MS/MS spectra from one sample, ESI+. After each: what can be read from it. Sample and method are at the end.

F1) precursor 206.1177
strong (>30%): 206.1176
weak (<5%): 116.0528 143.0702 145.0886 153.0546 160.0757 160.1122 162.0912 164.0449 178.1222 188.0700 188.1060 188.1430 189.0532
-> Composition C12H16NO2+; not identified further. Eluted at 2.1 min.

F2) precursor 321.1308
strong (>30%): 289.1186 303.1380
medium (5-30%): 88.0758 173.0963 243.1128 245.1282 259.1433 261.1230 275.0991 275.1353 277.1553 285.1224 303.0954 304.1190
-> Best ion formula, uncertain: C12H26KO7+. This ion alone may not settle the call. Eluted at 3.0 min.

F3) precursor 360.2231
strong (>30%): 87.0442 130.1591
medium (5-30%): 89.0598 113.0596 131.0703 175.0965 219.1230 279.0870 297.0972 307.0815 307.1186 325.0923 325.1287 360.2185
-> Best ion formula, uncertain: C14H34NO9+. This ion alone may not settle the call. Confidence 0.88. Eluted at 3.1 min.
Annotated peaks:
87.0442 C4H7O2+
89.0598 C4H9O2+
113.0596 C6H9O2+
130.1591 C8H20N+
131.0703 C6H11O3+
175.0965 C8H15O4+

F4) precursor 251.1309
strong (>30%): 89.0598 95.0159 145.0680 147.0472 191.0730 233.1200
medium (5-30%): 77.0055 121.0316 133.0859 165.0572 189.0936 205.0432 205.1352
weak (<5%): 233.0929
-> Tentative formulas, best first: C11H23O4S+, score 0.80. The first would be C11H22O4S as [M+H]+. Assuming C11H23O4S+: peaks explained: 233.1200 C11H21O3S+, 191.0730 C8H15O3S+, 189.0936 C9H17O2S+, 165.0572 C6H13O3S+, 147.0472 C6H11O2S+, 145.0680 C7H13OS+, 133.0859 C6H13O3+, 121.0316 C4H9O2S+, 95.0159 C2H7O2S+, 89.0598 C4H9O2+, 77.0055 C2H5OS+. Precursor loses H2O to 233.1200. Eluted at 3.3 min.

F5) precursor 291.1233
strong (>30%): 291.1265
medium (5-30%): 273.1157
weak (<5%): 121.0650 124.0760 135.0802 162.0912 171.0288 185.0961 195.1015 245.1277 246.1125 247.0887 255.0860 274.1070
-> Fragments with one fitting formula: 171.0288 C7H7O5+, 135.0802 C9H11O+, 124.0760 C7H10NO+, 121.0650 C8H9O+. Eluted at 3.3 min.

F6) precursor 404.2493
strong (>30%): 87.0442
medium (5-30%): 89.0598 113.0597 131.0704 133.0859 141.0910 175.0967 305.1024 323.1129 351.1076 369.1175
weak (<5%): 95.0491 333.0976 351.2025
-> Best ion formula, uncertain: C16H38NO10+. This ion alone may not settle the call. Confidence 0.77. Eluted at 3.3 min.
Annotated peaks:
87.0442 C4H7O2+
89.0598 C4H9O2+
95.0491 C6H7O+
113.0597 C6H9O2+
131.0704 C6H11O3+
133.0859 C6H13O3+
141.0910 C8H13O2+
175.0967 C8H15O4+
351.2025 C16H31O8+ (loss of 2 H2O + NH3)

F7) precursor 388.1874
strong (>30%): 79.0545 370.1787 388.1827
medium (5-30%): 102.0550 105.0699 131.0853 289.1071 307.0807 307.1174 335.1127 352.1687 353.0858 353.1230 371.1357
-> Likely metal adduct ion. Confidence 0.50. Eluted at 3.3 min.

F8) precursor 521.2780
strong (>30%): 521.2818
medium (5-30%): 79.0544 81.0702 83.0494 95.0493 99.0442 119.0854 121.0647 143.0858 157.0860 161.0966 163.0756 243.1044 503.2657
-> Tentative formulas, best first: C25H45O9S+, score 0.31; C27H42N2O6P+, score 0.15. Fragments with one fitting formula: 157.0860 C8H13O3+, 143.0858 C11H11+, 121.0647 C8H9O+, 119.0854 C9H11+, 99.0442 C5H7O2+, 95.0493 C6H7O+, 83.0494 C5H7O+, 81.0702 C6H9+, 79.0544 C6H7+. Eluted at 3.5 min.

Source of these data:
Source given for the study: environmental samples
MS platform: Q Exactive
Material: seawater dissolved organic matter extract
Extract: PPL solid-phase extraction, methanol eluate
Setting: dark incubation experiment
Project: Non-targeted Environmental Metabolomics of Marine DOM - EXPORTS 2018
